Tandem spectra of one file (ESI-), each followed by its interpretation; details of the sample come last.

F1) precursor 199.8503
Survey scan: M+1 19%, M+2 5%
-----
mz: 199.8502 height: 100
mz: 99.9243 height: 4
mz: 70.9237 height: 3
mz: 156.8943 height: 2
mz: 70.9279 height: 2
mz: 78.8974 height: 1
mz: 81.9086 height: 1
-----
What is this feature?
Reads as inorganic or metal-containing ion. Confidence 0.80. Retention 5.9 min. Collision energy 21.5.

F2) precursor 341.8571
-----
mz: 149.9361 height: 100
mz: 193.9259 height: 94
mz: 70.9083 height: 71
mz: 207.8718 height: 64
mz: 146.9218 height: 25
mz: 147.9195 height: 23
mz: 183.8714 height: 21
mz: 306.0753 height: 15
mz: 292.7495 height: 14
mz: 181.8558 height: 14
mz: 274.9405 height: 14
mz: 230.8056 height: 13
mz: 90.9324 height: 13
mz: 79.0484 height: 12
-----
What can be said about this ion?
Reads as inorganic or metal-containing ion. Confidence 0.80. Retention 5.9 min. Collision energy 21.5.

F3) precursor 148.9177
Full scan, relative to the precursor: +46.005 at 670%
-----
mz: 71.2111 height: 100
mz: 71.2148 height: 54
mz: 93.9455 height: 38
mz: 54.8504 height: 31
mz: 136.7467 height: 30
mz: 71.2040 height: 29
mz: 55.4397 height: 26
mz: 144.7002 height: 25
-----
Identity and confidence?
Reads as inorganic or metal-containing ion. This scan alone may not settle the call. Confidence 0.78. Retention 6.0 min. Collision energy 21.5.

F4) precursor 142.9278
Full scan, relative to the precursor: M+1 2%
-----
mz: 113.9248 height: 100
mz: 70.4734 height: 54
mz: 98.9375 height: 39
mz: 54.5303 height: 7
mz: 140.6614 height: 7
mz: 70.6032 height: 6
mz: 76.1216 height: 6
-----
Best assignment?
Reads as inorganic or metal-containing ion. This scan alone may not settle the call. Confidence 0.78. Retention 6.0 min. Collision energy 21.5.

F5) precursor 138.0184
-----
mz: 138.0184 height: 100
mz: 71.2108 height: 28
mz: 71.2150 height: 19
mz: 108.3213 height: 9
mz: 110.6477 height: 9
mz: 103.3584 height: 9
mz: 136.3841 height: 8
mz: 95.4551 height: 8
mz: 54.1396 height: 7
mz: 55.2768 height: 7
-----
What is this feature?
Reads as inorganic or metal-containing ion. This scan alone may not settle the call. Confidence 0.78. Retention 6.0 min. Collision energy 21.5.

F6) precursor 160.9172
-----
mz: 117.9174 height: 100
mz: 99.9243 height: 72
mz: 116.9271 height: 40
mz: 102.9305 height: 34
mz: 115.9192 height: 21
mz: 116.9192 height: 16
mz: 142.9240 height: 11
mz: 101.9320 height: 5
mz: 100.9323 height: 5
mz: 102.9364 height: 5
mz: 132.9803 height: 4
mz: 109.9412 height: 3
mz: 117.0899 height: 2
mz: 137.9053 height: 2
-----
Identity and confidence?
Reads as inorganic or metal-containing ion. Confidence 0.80. The spectrum may be mixed. Retention 6.1 min. Collision energy 21.5.

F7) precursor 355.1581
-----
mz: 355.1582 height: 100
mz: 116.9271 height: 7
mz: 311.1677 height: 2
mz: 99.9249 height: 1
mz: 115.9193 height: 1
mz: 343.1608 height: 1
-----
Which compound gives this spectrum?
Reads as iron adduct ion (FeC17H31O4-). Confidence 0.54. Retention 6.1 min. Collision energy 21.5.

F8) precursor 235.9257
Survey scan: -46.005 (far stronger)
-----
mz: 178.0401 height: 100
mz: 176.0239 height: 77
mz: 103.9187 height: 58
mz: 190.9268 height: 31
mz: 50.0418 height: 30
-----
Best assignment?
Reads as inorganic or metal-containing ion. This scan alone may not settle the call. Confidence 0.78. Retention 6.1 min. Collision energy 21.5.

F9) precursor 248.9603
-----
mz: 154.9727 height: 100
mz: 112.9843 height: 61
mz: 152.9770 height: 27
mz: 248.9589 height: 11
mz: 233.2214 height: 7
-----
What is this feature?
Reads as inorganic or metal-containing ion. Confidence 0.80. Retention 6.1 min. Collision energy 21.5.

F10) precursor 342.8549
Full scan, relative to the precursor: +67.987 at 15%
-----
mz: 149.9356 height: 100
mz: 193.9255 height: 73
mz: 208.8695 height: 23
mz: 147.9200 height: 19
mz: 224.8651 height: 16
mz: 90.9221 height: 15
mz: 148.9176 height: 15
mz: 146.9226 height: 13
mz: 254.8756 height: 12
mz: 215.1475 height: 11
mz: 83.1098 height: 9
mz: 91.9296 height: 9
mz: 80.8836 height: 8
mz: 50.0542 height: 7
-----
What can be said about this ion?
Reads as inorganic or metal-containing ion. Confidence 0.80. Retention 6.1 min. Collision energy 21.5.

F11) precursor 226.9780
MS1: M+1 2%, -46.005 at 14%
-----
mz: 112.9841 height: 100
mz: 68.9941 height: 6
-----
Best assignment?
Reads as inorganic or metal-containing ion. Confidence 0.65. Retention 6.1 min. Collision energy 21.5.

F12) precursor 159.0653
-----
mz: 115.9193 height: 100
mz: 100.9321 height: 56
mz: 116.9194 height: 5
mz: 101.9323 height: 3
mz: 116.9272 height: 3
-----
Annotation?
Reads as inorganic or metal-containing ion. Confidence 0.80. The spectrum may be mixed. Retention 6.1 min. Collision energy 21.5.

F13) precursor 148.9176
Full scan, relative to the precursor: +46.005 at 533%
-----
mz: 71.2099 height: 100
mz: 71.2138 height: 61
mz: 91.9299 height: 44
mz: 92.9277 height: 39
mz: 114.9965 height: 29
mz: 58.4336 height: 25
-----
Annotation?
Reads as inorganic or metal-containing ion. This scan alone may not settle the call. Confidence 0.78. Retention 6.1 min. Collision energy 21.5.

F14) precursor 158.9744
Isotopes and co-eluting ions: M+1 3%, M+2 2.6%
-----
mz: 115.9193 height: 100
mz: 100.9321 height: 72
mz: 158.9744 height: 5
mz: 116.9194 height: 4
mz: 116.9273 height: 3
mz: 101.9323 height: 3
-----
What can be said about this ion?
Reads as inorganic or metal-containing ion. Confidence 0.80. Retention 6.1 min. Collision energy 21.5.

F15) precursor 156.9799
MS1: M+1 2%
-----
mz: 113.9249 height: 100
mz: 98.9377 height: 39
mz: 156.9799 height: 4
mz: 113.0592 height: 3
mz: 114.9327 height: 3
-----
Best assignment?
Reads as inorganic or metal-containing ion. Confidence 0.80. Retention 6.2 min. Collision energy 21.5.

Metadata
Organism or sample type: Solanum lycopersicum
Instrument: Thermo Q Exactive Plus Orbitrap
Preparation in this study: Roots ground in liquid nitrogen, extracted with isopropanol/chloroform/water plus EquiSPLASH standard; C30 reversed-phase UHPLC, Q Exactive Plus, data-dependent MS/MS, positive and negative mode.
Sample: extract: isopropanol/chloroform/methanol lipid extraction; method: C30 reversed phase, negative mode; material: roots; treatment: control (no waterlogging); strain: Moneymaker
Title: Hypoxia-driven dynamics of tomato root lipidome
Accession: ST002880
